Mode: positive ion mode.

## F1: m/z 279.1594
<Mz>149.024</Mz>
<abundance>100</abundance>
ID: [M+H]+ of C16H22O4; a weak lead is Dibutyl phthalate, CCCCOC(=O)c1ccccc1C(=O)OCCCC or something close to it. Likely class: Benzene and substituted derivatives. Elutes at 37 s. Collision energy 30.
Possible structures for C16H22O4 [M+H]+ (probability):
Dibutyl phthalate, CCCCOC(=O)c1ccccc1C(=O)OCCCC: 47%
something else: 53%
Peaks:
149.024 = C8H5O3+ (loss of C8H18O)

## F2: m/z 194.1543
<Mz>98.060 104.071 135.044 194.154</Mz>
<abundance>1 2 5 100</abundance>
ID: The ion is C12H20NO+. This ion alone may not settle the call. Elutes at 37 s. Collision energy 30.

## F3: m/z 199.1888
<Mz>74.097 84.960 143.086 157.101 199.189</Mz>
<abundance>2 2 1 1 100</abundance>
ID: Best ion formula, uncertain: C12H24NO+. What was isolated is the M+1 isotope of that ion. Elutes at 39 s. Collision energy 30.

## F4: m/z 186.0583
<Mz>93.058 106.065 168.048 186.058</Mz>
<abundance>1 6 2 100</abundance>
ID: Best ion formula, uncertain: C8H12NO2S+. The call may need more than this one scan. Elutes at 39 s. Collision energy 30.
Peaks:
93.058 = C6H7N+•
106.065 = C7H8N+ (loss of CH4O2S)
168.048 = C8H10NOS+ (loss of H2O)
186.058 = precursor

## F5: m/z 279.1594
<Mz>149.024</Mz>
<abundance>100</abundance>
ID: [M+H]+ of C16H22O4; a weak lead is Dibutyl phthalate, CCCCOC(=O)c1ccccc1C(=O)OCCCC or something close to it. Elutes at 40 s. Collision energy 30.
Possible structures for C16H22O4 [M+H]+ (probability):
Dibutyl phthalate, CCCCOC(=O)c1ccccc1C(=O)OCCCC: 47%
Diisobutyl phthalate, CC(C)COC(=O)c1ccccc1C(=O)OCC(C)C: 4%
Octyl hydrogen phthalate, CCCCCCCCOC(=O)c1ccccc1C(=O)O: 4%
something else: 45%
Peaks:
149.024 = C8H5O3+ (loss of C8H18O)

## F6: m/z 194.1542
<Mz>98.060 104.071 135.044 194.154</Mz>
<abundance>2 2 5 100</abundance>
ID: Best ion formula, uncertain: C12H20NO+. This ion alone may not settle the call. Elutes at 40 s. Collision energy 30.

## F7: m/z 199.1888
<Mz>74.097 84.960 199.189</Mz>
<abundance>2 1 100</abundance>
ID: Best ion formula, uncertain: C12H24NO+. What was isolated is the M+1 isotope of that ion. Elutes at 41 s. Collision energy 30.

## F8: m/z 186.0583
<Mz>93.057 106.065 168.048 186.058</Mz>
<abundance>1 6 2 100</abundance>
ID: Best ion formula, uncertain: C8H12NO2S+. The call may need more than this one scan. Elutes at 41 s. Collision energy 30.
Peaks:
93.057 = C6H7N+•
106.065 = C7H8N+ (loss of CH4O2S)
168.048 = C8H10NOS+ (loss of H2O)
186.058 = precursor

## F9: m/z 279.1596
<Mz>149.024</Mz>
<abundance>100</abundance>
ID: [M+H]+ of C16H22O4; a weak lead is Dibutyl phthalate, CCCCOC(=O)c1ccccc1C(=O)OCCCC or something close to it. Likely class: Benzene and substituted derivatives. Elutes at 42 s. Collision energy 30.
Possible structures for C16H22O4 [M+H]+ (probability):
Dibutyl phthalate, CCCCOC(=O)c1ccccc1C(=O)OCCCC: 47%
Octyl hydrogen phthalate, CCCCCCCCOC(=O)c1ccccc1C(=O)O: 5%
Diisobutyl phthalate, CC(C)COC(=O)c1ccccc1C(=O)OCC(C)C: 4%
something else: 44%
Peaks:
149.024 = C8H5O3+ (loss of C8H18O)

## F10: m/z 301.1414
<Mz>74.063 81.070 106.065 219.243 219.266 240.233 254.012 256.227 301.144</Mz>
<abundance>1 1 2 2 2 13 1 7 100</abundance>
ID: Fragments with one fitting formula: 106.065 C7H8N+, 81.070 C6H9+. Elutes at 42 s. Collision energy 30.

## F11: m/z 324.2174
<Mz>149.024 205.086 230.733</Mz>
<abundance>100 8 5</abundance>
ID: C18H30NO4+; most likely C18H26O4 as [M+NH4]+. No structure assigned. Likely class: Benzene and substituted derivatives. Elutes at 43 s. Collision energy 30.
Possible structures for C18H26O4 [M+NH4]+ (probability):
1-O-butyl 2-O-hexyl benzene-1,2-dicarboxylate, CCCCCCOC(=O)c1ccccc1C(=O)OCCCC: 12%
something else: 88%
Peaks:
149.024 = C8H5O3+ (loss of C10H25NO)

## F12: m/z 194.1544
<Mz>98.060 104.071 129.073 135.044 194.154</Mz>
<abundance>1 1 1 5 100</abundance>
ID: Best ion formula, uncertain: C12H20NO+. This ion alone may not settle the call. Elutes at 43 s. Collision energy 30.

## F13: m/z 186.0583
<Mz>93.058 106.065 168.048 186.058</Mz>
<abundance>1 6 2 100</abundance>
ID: Best ion formula, uncertain: C8H12NO2S+. The call may need more than this one scan. Elutes at 44 s. Collision energy 30.
Peaks:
93.058 = C6H7N+•
106.065 = C7H8N+ (loss of CH4O2S)
168.048 = C8H10NOS+ (loss of H2O)
186.058 = precursor

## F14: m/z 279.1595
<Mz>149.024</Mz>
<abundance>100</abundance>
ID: [M+H]+ of C16H22O4; a weak lead is Dibutyl phthalate, CCCCOC(=O)c1ccccc1C(=O)OCCCC or something close to it. Elutes at 45 s. Collision energy 30.
Possible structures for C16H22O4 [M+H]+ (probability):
Dibutyl phthalate, CCCCOC(=O)c1ccccc1C(=O)OCCCC: 48%
something else: 52%
Peaks:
149.024 = C8H5O3+ (loss of C8H18O)

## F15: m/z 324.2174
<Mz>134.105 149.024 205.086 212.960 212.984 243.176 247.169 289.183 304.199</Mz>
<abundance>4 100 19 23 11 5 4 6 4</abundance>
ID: C18H30NO4+; most likely C18H26O4 as [M+NH4]+. No structure assigned. A better scan would help confirm this. Elutes at 45 s. Collision energy 30.
Peaks:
149.024 = C8H5O3+ (loss of C10H25NO)
243.176 = C17H23O+ (loss of CH7NO3)
247.169 = C16H23O2+ (loss of C2H7NO2)

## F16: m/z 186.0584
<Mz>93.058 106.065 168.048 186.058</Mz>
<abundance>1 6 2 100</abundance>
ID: Best ion formula, uncertain: C8H12NO2S+. The call may need more than this one scan. Elutes at 46 s. Collision energy 30.
Peaks:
93.058 = C6H7N+•
106.065 = C7H8N+ (loss of CH4O2S)
168.048 = C8H10NOS+ (loss of H2O)
186.058 = precursor

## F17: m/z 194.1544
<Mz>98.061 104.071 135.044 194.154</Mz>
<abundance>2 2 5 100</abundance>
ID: Best ion formula, uncertain: C12H20NO+. This ion alone may not settle the call. Elutes at 46 s. Collision energy 30.

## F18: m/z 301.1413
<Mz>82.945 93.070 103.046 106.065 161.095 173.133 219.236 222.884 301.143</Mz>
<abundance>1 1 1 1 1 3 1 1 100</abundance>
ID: Best ion formula, uncertain: C16H22NaO4+. A better scan would help confirm this. Elutes at 47 s. Collision energy 30.
Peaks:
93.070 = C7H9+
161.095 = C11H13O+ (loss of C5H9NaO3)
173.133 = C13H17+ (loss of C3H5NaO4)
301.143 = precursor

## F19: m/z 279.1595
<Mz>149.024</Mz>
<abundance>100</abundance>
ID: C16H23O4+; most likely C16H22O4 as [M+H]+. No structure assigned. Elutes at 47 s. Collision energy 30.
Possible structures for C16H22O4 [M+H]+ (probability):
Dibutyl phthalate, CCCCOC(=O)c1ccccc1C(=O)OCCCC: 41%
Octyl hydrogen phthalate, CCCCCCCCOC(=O)c1ccccc1C(=O)O: 3%
something else: 56%
Peaks:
149.024 = C8H5O3+ (loss of C8H18O)

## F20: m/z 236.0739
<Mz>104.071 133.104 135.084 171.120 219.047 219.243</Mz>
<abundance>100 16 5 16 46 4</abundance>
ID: Best ion formula, uncertain: C12H14NO2S+. This ion alone may not settle the call. Elutes at 48 s. Collision energy 30.
Peaks:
219.047 = C12H11O2S+ (loss of NH3)

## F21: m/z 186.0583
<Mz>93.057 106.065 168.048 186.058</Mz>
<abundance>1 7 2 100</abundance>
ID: Best ion formula, uncertain: C8H12NO2S+. The call may need more than this one scan. Elutes at 48 s. Collision energy 30.
Peaks:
93.057 = C6H7N+•
106.065 = C7H8N+ (loss of CH4O2S)
168.048 = C8H10NOS+ (loss of H2O)
186.058 = precursor

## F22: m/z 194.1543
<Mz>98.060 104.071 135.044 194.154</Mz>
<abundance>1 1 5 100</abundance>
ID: Best ion formula, uncertain: C12H20NO+. This ion alone may not settle the call. Elutes at 49 s. Collision energy 30.

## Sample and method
Source: Arabidopsis thaliana
Mass spectrometer: Thermo Q Exactive HF hybrid Orbitrap
Method: lipidomics, CSH C18, positive mode
Material: plant tissue
Dataset: Arabidopsis Nit1 knockout metabolomics
